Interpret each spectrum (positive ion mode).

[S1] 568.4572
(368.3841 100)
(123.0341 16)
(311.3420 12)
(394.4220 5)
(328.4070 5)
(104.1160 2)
Best ion formula, uncertain: C33H62NO6+. This scan alone may not settle the call. Observed at 1284 s.

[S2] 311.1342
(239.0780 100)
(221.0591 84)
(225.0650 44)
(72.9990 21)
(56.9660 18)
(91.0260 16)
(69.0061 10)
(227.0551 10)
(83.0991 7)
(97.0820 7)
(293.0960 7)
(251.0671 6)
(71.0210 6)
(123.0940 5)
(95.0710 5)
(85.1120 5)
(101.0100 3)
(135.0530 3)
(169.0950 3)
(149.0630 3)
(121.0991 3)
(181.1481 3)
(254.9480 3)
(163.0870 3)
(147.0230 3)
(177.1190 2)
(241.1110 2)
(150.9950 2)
Likely siloxane background ion. This scan alone may not settle the call. Estimated probability 0.93. Observed at 1284 s.

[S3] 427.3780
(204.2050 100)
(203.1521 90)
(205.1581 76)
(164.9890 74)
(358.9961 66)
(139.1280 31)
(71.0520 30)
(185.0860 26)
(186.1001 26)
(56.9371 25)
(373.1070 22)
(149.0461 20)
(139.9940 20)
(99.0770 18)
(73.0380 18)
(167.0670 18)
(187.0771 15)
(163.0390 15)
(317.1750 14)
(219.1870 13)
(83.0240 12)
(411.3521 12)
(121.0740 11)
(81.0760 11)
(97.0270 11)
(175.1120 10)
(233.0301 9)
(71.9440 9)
Best ion formula, uncertain: C26H51O4+. Much of the strong signal is not assigned to this ion. Observed at 1284 s.

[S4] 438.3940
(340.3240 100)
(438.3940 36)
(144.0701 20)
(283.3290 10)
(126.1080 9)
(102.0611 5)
Best ion formula, uncertain: C27H52NO3+. This scan alone may not settle the call. Observed at 1284 s.

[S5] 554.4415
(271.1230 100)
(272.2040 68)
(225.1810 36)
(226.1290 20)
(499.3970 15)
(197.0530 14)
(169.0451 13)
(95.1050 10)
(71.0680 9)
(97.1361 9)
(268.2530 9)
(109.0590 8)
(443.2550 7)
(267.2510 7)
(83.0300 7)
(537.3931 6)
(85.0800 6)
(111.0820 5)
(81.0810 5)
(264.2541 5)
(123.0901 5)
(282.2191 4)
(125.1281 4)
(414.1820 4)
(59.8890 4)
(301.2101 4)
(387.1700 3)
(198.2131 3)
The ion is C32H60NO6+. This scan alone may not settle the call. Much of the strong signal is not assigned to this ion. Observed at 1284 s.

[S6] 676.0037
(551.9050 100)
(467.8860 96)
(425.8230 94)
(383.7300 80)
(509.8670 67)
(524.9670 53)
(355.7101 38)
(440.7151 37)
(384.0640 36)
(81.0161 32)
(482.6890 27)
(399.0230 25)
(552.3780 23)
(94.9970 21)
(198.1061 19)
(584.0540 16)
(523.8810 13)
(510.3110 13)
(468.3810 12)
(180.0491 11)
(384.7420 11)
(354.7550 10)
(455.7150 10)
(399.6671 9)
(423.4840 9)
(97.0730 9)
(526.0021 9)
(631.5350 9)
Likely inorganic or metal-containing ion. Estimated probability 0.65. Observed at 1285 s.

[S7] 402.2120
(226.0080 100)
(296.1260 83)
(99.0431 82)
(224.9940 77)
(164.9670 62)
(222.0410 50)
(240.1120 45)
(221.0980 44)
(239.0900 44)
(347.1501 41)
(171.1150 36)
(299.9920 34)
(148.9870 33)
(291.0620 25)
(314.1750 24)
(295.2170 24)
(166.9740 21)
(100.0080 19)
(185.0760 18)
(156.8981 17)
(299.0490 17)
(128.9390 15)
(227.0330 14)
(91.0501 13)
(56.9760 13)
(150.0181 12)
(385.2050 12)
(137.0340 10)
Best ion formula, uncertain: C19H32NO8+. Much of the strong signal is not assigned to this ion. Observed at 1285 s.

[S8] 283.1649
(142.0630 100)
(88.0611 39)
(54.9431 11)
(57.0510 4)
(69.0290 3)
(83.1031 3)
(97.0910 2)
Best ion formula, uncertain: C14H23N2O4+. This scan alone may not settle the call. Observed at 1285 s.

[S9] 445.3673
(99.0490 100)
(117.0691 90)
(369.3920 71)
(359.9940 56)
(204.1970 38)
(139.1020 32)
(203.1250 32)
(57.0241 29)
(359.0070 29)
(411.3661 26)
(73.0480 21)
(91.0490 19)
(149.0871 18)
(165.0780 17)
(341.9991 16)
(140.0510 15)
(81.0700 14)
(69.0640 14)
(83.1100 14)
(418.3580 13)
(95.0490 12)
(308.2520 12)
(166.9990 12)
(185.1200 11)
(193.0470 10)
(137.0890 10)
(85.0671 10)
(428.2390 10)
No confident match or formula. Observed at 1285 s.

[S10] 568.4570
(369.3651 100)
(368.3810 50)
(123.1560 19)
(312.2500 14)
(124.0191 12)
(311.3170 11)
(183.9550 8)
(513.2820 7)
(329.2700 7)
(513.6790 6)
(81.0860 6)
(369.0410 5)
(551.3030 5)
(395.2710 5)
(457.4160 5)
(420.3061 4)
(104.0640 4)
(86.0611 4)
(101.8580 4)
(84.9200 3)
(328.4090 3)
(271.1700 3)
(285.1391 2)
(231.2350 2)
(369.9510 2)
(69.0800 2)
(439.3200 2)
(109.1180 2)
The ion is C33H62NO6+. This scan alone may not settle the call. Much of the strong signal is not assigned to this ion. Observed at 1286 s.

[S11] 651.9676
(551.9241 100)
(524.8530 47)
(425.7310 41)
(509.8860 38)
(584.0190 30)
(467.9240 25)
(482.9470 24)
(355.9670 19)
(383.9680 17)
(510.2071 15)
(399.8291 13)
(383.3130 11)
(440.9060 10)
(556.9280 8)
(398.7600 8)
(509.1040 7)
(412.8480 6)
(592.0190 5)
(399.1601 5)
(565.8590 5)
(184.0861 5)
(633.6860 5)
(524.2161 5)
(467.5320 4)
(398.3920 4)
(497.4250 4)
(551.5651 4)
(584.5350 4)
Likely inorganic or metal-containing ion. Estimated probability 0.65. Observed at 1286 s.

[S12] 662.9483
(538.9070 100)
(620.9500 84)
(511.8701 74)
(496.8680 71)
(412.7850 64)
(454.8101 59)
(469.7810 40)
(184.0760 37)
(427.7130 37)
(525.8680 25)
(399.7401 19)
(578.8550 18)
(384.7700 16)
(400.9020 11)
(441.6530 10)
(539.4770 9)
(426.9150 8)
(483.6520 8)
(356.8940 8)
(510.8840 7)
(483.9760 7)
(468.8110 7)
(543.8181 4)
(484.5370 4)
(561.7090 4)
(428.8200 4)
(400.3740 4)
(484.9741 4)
Likely inorganic or metal-containing ion. Estimated probability 0.65. Observed at 1286 s.

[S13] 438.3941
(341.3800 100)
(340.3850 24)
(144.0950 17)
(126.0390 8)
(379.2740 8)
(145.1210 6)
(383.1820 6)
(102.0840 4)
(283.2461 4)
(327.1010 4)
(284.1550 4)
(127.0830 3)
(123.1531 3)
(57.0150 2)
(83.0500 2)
Best ion formula, uncertain: C27H52NO3+. This scan alone may not settle the call. Observed at 1287 s.

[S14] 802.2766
(184.1320 100) [C10H18NO2+]
(619.4360 14)
(263.3050 12)
(95.0241 12)
(743.4620 9)
(281.2471 8) [C18H33O2+]
(86.1010 7)
(306.2710 7)
(618.5140 6)
(310.3710 6)
(109.1450 5)
(784.3560 5)
(280.2950 5)
(284.1940 5)
(113.0081 5) [CH5O6+]
(184.9250 4)
(82.9560 4)
(534.1640 4)
(490.0061 3)
(521.9321 3)
(324.3780 3)
(183.7760 3)
(185.2400 3)
(81.0900 3)
(619.7761 3)
(132.9930 3)
(70.9930 3)
(147.0680 3)
Best ion formula, uncertain: C35H48NO20+. Estimated probability 0.57. Observed at 1287 s.

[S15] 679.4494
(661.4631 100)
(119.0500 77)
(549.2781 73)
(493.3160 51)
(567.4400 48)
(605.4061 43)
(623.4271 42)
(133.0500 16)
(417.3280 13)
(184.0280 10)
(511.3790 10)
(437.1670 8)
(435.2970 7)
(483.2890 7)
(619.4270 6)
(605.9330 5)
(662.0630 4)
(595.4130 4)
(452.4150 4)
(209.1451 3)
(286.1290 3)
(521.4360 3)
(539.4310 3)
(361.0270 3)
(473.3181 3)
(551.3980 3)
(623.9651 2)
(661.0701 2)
Best ion formula, uncertain: C42H64O5P+. This scan alone may not settle the call. Observed at 1287 s.

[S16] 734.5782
(555.4761 100) [C37H63O3+]
(184.0150 55)
(573.5520 36)
(283.2000 24)
(282.2770 19)
(537.4490 14)
(554.5580 13)
(555.8730 13)
(184.9310 11)
(87.0030 7)
(86.0880 7)
(272.2130 7)
(301.2170 7)
(368.2610 6)
(537.7940 6)
(717.4830 5)
(345.3330 4)
(567.3701 4)
(263.9620 4)
(300.2740 4)
(267.3180 4)
(536.6351 4)
(519.6060 3)
(151.1630 3)
(415.3160 3)
(567.0450 3)
(645.7370 3)
(451.2211 3)
Best ion formula, uncertain: C40H80NO10+. This scan alone may not settle the call. Estimated probability 0.73. Observed at 1287 s.

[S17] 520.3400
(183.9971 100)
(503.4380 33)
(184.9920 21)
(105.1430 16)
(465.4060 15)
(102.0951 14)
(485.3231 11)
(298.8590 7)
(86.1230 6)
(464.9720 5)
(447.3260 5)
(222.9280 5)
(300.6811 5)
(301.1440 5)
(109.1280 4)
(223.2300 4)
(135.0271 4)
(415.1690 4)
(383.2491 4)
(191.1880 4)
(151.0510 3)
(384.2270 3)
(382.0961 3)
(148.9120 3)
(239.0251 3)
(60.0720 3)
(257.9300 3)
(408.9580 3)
The ion is C26H51NO7P+. This scan alone may not settle the call. Much of the strong signal is not assigned to this ion. Observed at 1287 s.

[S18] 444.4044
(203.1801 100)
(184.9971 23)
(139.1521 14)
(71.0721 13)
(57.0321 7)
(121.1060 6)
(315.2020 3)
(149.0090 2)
The ion is C26H54NO4+. This scan alone may not settle the call. Observed at 1288 s.

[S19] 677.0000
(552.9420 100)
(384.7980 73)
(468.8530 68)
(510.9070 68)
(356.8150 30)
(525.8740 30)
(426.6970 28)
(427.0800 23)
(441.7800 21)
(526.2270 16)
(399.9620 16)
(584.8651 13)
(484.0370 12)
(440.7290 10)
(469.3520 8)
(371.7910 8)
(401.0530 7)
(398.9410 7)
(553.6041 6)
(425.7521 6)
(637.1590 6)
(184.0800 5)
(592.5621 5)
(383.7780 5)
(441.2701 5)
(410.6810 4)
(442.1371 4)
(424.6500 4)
Likely inorganic or metal-containing ion. Estimated probability 0.65. Observed at 1288 s.

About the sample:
Species: Homo sapiens
Mass spectrometer: Orbitrap Eclipse
Material: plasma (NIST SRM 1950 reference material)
Method: MS/MS in quadrupole linear ion trap
Data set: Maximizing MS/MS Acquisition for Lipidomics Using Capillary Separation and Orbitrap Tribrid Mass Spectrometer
Tags: lipidomics, nanoLC, tribrid instrument
